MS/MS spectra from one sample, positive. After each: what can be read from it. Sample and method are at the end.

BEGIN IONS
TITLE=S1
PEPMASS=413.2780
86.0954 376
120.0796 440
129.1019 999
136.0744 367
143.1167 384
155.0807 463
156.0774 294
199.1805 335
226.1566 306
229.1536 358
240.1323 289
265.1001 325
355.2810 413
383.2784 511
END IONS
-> Fragments with one fitting formula: 129.1019 C6H13N2O+, 120.0796 C8H10N+, 86.0954 C5H12N+. Commonly read as 120.0796 (phenylalanine immonium), 86.0954 (leucine or isoleucine immonium), though other structures fit. Observed at 3.5 min.

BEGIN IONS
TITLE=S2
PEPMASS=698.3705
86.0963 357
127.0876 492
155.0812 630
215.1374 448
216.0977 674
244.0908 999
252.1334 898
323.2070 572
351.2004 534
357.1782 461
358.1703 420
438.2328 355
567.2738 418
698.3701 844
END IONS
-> Ion formula probably C31H52N7O11+. A better scan would help confirm this. Observed at 3.4 min.
Peak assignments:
- m/z 86.0963 C5H12N+
- m/z 155.0812 C7H11N2O2+
- m/z 215.1374 C10H19N2O3+
- m/z 252.1334 C12H18N3O3+
- m/z 567.2738 C25H39N6O9+
- m/z 698.3701 precursor

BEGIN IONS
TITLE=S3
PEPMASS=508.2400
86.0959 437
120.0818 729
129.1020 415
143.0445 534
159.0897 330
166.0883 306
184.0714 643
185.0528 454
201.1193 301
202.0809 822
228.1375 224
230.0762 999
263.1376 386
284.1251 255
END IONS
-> Fragments with one fitting formula: 143.0445 C5H7N2O3+, 129.1020 C6H13N2O+, 86.0959 C5H12N+. Observed at 3.6 min.

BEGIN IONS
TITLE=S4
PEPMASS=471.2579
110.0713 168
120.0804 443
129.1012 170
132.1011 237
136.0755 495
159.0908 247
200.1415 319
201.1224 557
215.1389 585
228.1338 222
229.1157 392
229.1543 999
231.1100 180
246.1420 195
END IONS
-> Fragments with one fitting formula: 159.0908 C10H11N2+, 136.0755 C8H10NO+, 120.0804 C8H10N+. Commonly read as 159.0908 (tryptophan immonium), 136.0755 (tyrosine immonium), 120.0804 (phenylalanine immonium), though other structures fit. Observed at 3.5 min.

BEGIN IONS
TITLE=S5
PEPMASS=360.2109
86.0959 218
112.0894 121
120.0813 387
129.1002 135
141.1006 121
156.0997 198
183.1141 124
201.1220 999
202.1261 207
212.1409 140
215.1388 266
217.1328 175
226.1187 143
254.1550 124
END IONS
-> Ion formula probably C16H30N3O6+. A better scan would help confirm this. Observed at 3.4 min.
Structure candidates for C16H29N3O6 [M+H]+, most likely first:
- Asp-Ile-Ile, CCC(C)C(NC(=O)C(NC(=O)C(N)CC(=O)O)C(C)CC)C(=O)O: 0.09
- Asp-Ile-Leu, CCC(C)C(NC(=O)C(N)CC(=O)O)C(=O)NC(CC(C)C)C(=O)O: 0.06
- Leu-Asp-Leu, CC(C)CC(N)C(=O)NC(CC(=O)O)C(=O)NC(CC(C)C)C(=O)O: 0.05
- Asp-Leu-Ile, CCC(C)C(NC(=O)C(CC(C)C)NC(=O)C(N)CC(=O)O)C(=O)O: 0.04
- Asp-Leu-Leu, CC(C)CC(NC(=O)C(CC(C)C)NC(=O)C(N)CC(=O)O)C(=O)O: 0.04
- something else: 0.72
Peak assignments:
- m/z 86.0959 C5H12N+
- m/z 120.0813 C8H10N+
- m/z 201.1220 C9H17N2O3+
- m/z 215.1388 C10H19N2O3+
- m/z 217.1328 C13H17N2O+
- m/z 226.1187 C10H16N3O3+

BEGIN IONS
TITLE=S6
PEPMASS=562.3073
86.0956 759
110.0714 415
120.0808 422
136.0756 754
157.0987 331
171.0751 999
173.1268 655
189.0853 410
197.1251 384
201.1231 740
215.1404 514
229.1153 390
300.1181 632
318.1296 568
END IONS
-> Ion formula probably C24H44N5O10+. A better scan would help confirm this. Observed at 3.5 min.
Peak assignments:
- m/z 86.0956 C5H12N+
- m/z 110.0714 C5H8N3+
- m/z 120.0808 C8H10N+
- m/z 136.0756 C8H10NO+
- m/z 171.0751 C7H11N2O3+
- m/z 201.1231 C9H17N2O3+
- m/z 215.1404 C13H17N3+•
- m/z 229.1153 C8H15N5O3+•
- m/z 300.1181 C12H18N3O6+
- m/z 318.1296 C12H20N3O7+

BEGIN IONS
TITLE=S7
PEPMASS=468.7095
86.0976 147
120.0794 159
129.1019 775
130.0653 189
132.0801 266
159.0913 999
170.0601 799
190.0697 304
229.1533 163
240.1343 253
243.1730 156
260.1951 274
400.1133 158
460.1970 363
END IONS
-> Fragments with one fitting formula: 159.0913 C10H11N2+, 132.0801 C9H10N+, 130.0653 C9H8N+, 129.1019 C6H13N2O+. Commonly read as 159.0913 (tryptophan immonium), 130.0653 (indole methylene), though other structures fit. Observed at 3.6 min.

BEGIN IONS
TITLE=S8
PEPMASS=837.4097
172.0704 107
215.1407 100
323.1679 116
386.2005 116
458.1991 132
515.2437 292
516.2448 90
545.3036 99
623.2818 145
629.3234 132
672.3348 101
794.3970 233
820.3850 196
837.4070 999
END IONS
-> Losses from the precursor: NH3 to 820.3850. Fragments with one fitting formula: 172.0704 C6H10N3O3+. Observed at 3.4 min.

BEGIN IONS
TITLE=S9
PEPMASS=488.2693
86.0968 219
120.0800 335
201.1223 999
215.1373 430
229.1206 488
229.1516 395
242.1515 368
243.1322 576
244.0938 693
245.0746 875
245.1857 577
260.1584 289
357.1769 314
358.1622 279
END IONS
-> Likely formula C21H37N5O8 ([M+H]+, ion C21H38N5O8+). Observed at 3.5 min.
Peak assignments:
- m/z 86.0968 C5H12N+
- m/z 120.0800 C8H10N+
- m/z 201.1223 C9H17N2O3+
- m/z 243.1322 C11H19N2O4+
- m/z 245.0746 C7H11N5O5+•
- m/z 245.1857 C12H25N2O3+
- m/z 260.1584 C11H22N3O4+
- m/z 357.1769 C15H25N4O6+

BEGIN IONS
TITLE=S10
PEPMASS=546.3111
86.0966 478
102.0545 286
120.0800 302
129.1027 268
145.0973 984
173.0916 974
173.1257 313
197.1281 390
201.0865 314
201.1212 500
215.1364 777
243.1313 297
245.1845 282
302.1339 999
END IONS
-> Fragments with one fitting formula: 173.0916 C7H13N2O3+, 120.0800 C8H10N+, 102.0545 C4H8NO2+, 86.0966 C5H12N+. Commonly read as 120.0800 (phenylalanine immonium), 86.0966 (leucine or isoleucine immonium), though other structures fit. Observed at 3.4 min.

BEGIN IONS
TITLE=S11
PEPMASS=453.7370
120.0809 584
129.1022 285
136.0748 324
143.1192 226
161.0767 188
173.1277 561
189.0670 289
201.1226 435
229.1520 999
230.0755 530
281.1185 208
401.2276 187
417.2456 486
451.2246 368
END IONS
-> Fragments with one fitting formula: 129.1022 C6H13N2O+, 120.0809 C8H10N+. Commonly read as 120.0809 (phenylalanine immonium), though other structures fit. Observed at 3.6 min.

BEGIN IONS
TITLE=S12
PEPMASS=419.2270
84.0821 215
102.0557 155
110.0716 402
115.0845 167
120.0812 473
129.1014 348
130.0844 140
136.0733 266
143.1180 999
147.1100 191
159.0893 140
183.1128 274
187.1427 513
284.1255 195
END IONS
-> Fragments with one fitting formula: 143.1180 C7H15N2O+, 120.0812 C8H10N+. Commonly read as 120.0812 (phenylalanine immonium), though other structures fit. Observed at 3.3 min.

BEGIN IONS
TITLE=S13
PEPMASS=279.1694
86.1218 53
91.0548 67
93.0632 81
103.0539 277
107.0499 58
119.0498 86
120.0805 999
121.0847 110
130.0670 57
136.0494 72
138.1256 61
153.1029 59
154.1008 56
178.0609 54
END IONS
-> Likely formula C15H22N2O3 ([M+H]+, ion C15H23N2O3+). Observed at 3.3 min.
Peak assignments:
- m/z 91.0548 C7H7+
- m/z 103.0539 C8H7+
- m/z 120.0805 C8H10N+

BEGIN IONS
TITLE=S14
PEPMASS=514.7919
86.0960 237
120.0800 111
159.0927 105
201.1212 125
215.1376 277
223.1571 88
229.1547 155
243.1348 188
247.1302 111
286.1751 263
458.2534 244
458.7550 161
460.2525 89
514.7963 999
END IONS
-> Fragments with one fitting formula: 120.0800 C8H10N+, 86.0960 C5H12N+. Commonly read as 120.0800 (phenylalanine immonium), 86.0960 (leucine or isoleucine immonium), though other structures fit. Observed at 3.5 min.

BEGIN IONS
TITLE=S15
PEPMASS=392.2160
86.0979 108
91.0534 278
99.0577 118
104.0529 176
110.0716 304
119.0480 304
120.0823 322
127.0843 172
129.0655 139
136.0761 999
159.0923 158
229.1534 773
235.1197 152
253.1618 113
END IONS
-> Likely formula C20H29N3O5 ([M+H]+, ion C20H30N3O5+). Observed at 3.4 min.
Structure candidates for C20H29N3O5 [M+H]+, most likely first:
- Tyr-Pro-Ile, CCC(C)C(NC(=O)C1CCCN1C(=O)C(N)Cc1ccc(O)cc1)C(=O)O: 0.14
- Tyr-Pro-Leu, CC(C)CC(NC(=O)C1CCCN1C(=O)C(N)Cc1ccc(O)cc1)C(=O)O: 0.07
- Tyr-Leu-Pro, CC(C)CC(NC(=O)C(N)Cc1ccc(O)cc1)C(=O)N1CCCC1C(=O)O: 0.06
- Tyr-Ile-Pro, CCC(C)C(NC(=O)C(N)Cc1ccc(O)cc1)C(=O)N1CCCC1C(=O)O: 0.05
- something else: 0.68
Peak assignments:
- m/z 91.0534 C7H7+
- m/z 110.0716 C5H8N3+
- m/z 119.0480 C8H7O+
- m/z 129.0655 C5H9N2O2+
- m/z 136.0761 C8H10NO+
- m/z 229.1534 C11H21N2O3+
- m/z 235.1197 C13H17NO3+•

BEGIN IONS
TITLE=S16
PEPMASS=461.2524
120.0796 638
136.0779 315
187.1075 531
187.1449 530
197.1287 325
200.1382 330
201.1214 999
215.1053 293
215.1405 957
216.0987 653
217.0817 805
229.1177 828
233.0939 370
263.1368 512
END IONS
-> Fragments with one fitting formula: 120.0796 C8H10N+. Commonly read as 120.0796 (phenylalanine immonium), though other structures fit. Observed at 3.3 min.

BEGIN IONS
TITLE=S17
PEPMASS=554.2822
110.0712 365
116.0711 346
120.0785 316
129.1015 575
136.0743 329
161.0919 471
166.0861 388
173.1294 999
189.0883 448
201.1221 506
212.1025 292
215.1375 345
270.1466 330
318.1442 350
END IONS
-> Likely formula C25H39N5O9 ([M+H]+, ion C25H40N5O9+). Observed at 3.4 min.
Peak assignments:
- m/z 110.0712 C5H8N3+
- m/z 116.0711 C5H10NO2+
- m/z 129.1015 C6H13N2O+
- m/z 161.0919 C6H13N2O3+
- m/z 166.0861 C9H12NO2+
- m/z 189.0883 C10H11N3O+•
- m/z 201.1221 C9H17N2O3+
- m/z 212.1025 C9H14N3O3+
- m/z 215.1375 C10H19N2O3+
- m/z 318.1442 C16H20N3O4+

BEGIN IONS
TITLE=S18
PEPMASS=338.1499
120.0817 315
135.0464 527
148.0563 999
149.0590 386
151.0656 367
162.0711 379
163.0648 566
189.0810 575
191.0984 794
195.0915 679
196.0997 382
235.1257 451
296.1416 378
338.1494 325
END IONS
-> Likely formula C16H20FN3O4 ([M+H]+, ion C16H21FN3O4+). Likely class: Oxazinanes. Observed at 3.7 min.
Peak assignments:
- m/z 120.0817 C5H11FNO+
- m/z 151.0656 C8H8FN2+
- m/z 162.0711 C10H9FN+
- m/z 189.0810 C11H10FN2+
- m/z 338.1494 precursor

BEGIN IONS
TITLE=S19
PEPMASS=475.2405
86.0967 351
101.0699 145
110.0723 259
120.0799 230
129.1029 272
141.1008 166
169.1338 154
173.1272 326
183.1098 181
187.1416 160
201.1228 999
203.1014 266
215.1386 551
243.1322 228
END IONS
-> Fragments with one fitting formula: 169.1338 C9H17N2O+, 120.0799 C8H10N+, 101.0699 C4H9N2O+, 86.0967 C5H12N+. Commonly read as 120.0799 (phenylalanine immonium), 86.0967 (leucine or isoleucine immonium), though other structures fit. Observed at 3.6 min.

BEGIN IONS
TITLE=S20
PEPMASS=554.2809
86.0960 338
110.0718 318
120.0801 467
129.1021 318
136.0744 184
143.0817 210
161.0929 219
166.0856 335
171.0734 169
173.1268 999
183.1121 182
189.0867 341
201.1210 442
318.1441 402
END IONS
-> Likely formula C25H39N5O9 ([M+H]+, ion C25H40N5O9+). Observed at 3.4 min.
Peak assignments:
- m/z 86.0960 C5H12N+
- m/z 110.0718 C5H8N3+
- m/z 120.0801 C8H10N+
- m/z 129.1021 C6H13N2O+
- m/z 136.0744 C8H10NO+
- m/z 143.0817 C6H11N2O2+
- m/z 166.0856 C9H12NO2+
- m/z 183.1121 C9H15N2O2+
- m/z 189.0867 C7H13N2O4+
- m/z 318.1441 C16H20N3O4+

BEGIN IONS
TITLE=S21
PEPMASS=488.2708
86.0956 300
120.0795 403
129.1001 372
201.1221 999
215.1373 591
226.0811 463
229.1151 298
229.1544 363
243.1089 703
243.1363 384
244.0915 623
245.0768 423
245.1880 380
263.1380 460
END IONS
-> Likely formula C21H37N5O8 ([M+H]+, ion C21H38N5O8+). Observed at 3.4 min.
Peak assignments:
- m/z 86.0956 C5H12N+
- m/z 120.0795 C8H10N+
- m/z 201.1221 C9H17N2O3+
- m/z 226.0811 C9H12N3O4+
- m/z 229.1151 C8H15N5O3+•
- m/z 229.1544 C11H21N2O3+
- m/z 243.1089 C9H15N4O4+
- m/z 243.1363 C16H19O2+
- m/z 244.0915 C9H14N3O5+
- m/z 245.0768 C9H13N2O6+
- m/z 263.1380 C14H19N2O3+

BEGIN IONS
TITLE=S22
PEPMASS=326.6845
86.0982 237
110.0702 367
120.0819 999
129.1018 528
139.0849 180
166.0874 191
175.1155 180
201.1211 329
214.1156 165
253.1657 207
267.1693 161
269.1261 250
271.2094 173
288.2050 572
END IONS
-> Fragments with one fitting formula: 110.0702 C5H8N3+. Commonly read as 110.0702 (histidine immonium), though other structures fit. Observed at 3.4 min.

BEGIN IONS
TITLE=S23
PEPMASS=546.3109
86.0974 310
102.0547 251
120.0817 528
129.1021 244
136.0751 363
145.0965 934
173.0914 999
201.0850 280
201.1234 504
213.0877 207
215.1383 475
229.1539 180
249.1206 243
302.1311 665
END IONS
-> Ion formula probably C24H44N5O9+. Observed at 3.6 min.
Peak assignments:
- m/z 102.0547 C4H8NO2+
- m/z 129.1021 C6H13N2O+
- m/z 136.0751 C8H10NO+
- m/z 145.0965 C6H13N2O2+
- m/z 173.0914 C7H13N2O3+
- m/z 201.0850 C6H11N5O3+•
- m/z 201.1234 C9H17N2O3+
- m/z 215.1383 C10H19N2O3+
- m/z 229.1539 C11H21N2O3+

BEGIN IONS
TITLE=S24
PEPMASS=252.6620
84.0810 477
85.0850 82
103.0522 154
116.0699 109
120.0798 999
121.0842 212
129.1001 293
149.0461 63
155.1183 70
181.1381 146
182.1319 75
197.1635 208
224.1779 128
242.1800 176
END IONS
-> Unknown. Observed at 3.7 min.

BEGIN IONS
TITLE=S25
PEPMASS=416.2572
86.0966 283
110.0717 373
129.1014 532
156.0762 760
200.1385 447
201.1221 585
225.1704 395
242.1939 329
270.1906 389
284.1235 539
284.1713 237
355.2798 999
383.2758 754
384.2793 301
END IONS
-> Fragments with one fitting formula: 156.0762 C6H10N3O2+, 86.0966 C5H12N+. Commonly read as 86.0966 (leucine or isoleucine immonium), though other structures fit. Observed at 3.5 min.

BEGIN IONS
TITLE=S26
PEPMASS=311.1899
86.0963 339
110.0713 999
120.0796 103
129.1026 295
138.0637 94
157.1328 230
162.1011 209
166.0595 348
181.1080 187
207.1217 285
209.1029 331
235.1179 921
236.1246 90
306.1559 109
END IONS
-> Fragments with one fitting formula: 129.1026 C6H13N2O+, 120.0796 C8H10N+, 86.0963 C5H12N+. Commonly read as 86.0963 (leucine or isoleucine immonium), though other structures fit. Observed at 3.3 min.

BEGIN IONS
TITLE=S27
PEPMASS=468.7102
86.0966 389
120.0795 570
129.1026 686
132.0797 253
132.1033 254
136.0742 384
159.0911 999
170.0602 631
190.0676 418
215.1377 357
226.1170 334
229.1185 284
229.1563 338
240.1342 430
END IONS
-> Fragments with one fitting formula: 159.0911 C10H11N2+, 132.0797 C9H10N+, 129.1026 C6H13N2O+, 86.0966 C5H12N+. Commonly read as 159.0911 (tryptophan immonium), 86.0966 (leucine or isoleucine immonium), though other structures fit. Observed at 3.6 min.

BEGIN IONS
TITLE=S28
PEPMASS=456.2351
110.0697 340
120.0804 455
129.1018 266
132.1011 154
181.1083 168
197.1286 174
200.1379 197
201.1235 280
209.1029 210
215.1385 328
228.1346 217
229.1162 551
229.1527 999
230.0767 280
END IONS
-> Fragments with one fitting formula: 129.1018 C6H13N2O+, 120.0804 C8H10N+. Commonly read as 120.0804 (phenylalanine immonium), though other structures fit. Observed at 3.5 min.

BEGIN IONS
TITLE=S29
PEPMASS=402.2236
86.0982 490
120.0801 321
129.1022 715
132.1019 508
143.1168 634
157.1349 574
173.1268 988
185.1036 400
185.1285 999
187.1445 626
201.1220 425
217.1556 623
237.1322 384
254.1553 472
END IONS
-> Fragments with one fitting formula: 132.1019 C6H14NO2+, 129.1022 C6H13N2O+, 120.0801 C8H10N+. Commonly read as 120.0801 (phenylalanine immonium), though other structures fit. Observed at 3.5 min.

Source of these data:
Organism: Homo sapiens
Mass spectrometer: maXis
Sample metadata: method: Bruker maXis Impact II, C18 reversed-phase LC-MS/MS; clinical group: cystic fibrosis; extract: ethyl acetate and methanol; material: sputum
Title: Longitudinal CF Sputum Samples
MassIVE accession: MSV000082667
